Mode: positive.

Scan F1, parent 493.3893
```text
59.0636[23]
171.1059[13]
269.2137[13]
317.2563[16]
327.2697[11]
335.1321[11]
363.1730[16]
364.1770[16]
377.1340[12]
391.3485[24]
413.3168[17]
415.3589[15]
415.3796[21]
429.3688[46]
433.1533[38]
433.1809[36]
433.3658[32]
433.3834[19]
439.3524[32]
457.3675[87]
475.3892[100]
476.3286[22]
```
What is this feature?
Neutral losses: 2 H2O to 457.3675, C2H4O2 to 433.3658. Formula: undetermined. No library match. Observed at 82 s.

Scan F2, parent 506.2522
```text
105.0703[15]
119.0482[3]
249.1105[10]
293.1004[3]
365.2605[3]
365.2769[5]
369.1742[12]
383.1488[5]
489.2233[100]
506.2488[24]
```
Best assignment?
Neutral losses: NH3 to 489.2233. By mass alone: 105.0703 C8H9+. Formula candidates: C22H40N3O8S+, score 0.23; C26H40N3O3S2+, score 0.11. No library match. Observed at 85 s.

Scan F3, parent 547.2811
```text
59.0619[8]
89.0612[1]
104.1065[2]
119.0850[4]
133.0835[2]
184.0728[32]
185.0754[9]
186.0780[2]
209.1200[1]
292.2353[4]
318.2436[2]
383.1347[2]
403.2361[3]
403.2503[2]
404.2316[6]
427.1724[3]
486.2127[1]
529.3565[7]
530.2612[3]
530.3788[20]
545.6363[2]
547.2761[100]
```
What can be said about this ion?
By mass alone: 119.0850 C9H11+, 104.1065 C5H14NO+. Formula: undetermined. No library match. Observed at 85 s.

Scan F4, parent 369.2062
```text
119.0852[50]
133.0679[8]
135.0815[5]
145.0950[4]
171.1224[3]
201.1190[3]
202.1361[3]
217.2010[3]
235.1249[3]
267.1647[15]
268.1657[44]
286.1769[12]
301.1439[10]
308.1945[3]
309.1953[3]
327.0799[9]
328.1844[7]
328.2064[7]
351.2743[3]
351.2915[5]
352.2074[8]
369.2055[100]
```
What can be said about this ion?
Best ion formula, uncertain: C23H29O4+. Estimated probability 0.54. Observed at 87 s.
Assigned peaks: m/z 369.2055 C23H29O4+ precursor; m/z 301.1439 C18H21O4+ (loss of C5H8); m/z 268.1657 C15H24O4+•; m/z 119.0852 C9H11+

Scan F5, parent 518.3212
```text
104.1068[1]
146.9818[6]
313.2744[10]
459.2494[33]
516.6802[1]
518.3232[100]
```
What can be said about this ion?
Tentatively the lipid LPC 16:0 (C24H50NO7P, [M+Na]+). Estimated probability 0.63. Observed at 87 s.
Assigned peaks: m/z 518.3232 C24H50NNaO7P+ precursor; m/z 459.2494 C21H41NaO7P+ (loss of C3H9N); m/z 313.2744 C19H37O3+; m/z 146.9818 C2H5NaO4P+

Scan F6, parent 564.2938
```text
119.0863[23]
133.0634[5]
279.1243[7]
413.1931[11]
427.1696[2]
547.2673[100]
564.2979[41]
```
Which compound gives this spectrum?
Best ion formula, uncertain: C33H42NO7+. Estimated probability 0.57. Observed at 88 s.
Assigned peaks: m/z 564.2979 C33H42NO7+ precursor; m/z 547.2673 C33H39O7+ (loss of NH3); m/z 413.1931 C24H29O6+; m/z 279.1243 C15H19O5+; m/z 119.0863 C9H11+

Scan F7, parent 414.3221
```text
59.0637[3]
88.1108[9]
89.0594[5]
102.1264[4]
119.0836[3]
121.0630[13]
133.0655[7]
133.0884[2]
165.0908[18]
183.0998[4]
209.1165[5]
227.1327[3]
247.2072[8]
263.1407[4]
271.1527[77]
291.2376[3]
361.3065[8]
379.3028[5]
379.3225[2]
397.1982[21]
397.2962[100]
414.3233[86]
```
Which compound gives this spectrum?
Neutral losses: NH3 to 397.2962. Formula candidates: C23H44NO5+, score 0.90. Assuming C23H44NO5+: main product ions: 397.2962 C23H41O5+, 271.1527 C14H23O5+, 209.1165 C12H17O3+, 165.0908 C10H13O2+, 133.0655 C9H9O+. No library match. Observed at 92 s.

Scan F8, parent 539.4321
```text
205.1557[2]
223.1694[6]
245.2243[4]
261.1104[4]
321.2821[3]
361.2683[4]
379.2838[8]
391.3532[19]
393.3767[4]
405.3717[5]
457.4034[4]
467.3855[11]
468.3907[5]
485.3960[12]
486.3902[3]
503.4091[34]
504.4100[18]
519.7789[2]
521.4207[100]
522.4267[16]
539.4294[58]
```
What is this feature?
Ion C32H59O6+, likely [M+H]+ of C32H58O6; structure open. Estimated probability 0.71. Observed at 93 s.
Assigned peaks: m/z 539.4294 C32H59O6+ precursor; m/z 521.4207 C32H57O5+ (loss of H2O); m/z 503.4091 C32H55O4+ (loss of 2 H2O); m/z 485.3960 C32H53O3+ (loss of 3 H2O); m/z 467.3855 C32H51O2+ (loss of H8O4); m/z 405.3717 C27H49O2+; m/z 379.2838 C23H39O4+; m/z 223.1694 C14H23O2+
Ranked candidates for C32H58O6 [M+H]+: 13,20-dioxodotriacontanedioic acid, O=C(O)CCCCCCCCCCCC(=O)CCCCCCC(=O)CCCCCCCCCCCC(=O)O 0.11; other 0.89

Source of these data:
Sample origin: Homo sapiens
Study design: Plasma from bariatric weight loss clinic patients with different glycemic status (normoglycemic, pre-diabetic, diabetic) and with or without neuropathy was profiled by untargeted metabolomics. The design allows comparing glycemic groups and neuropathy status.
Method: reversed-phase LC-MS positive mode QTOF
Neuropathy: present
Material: plasma
Clinical group: diabetic
Data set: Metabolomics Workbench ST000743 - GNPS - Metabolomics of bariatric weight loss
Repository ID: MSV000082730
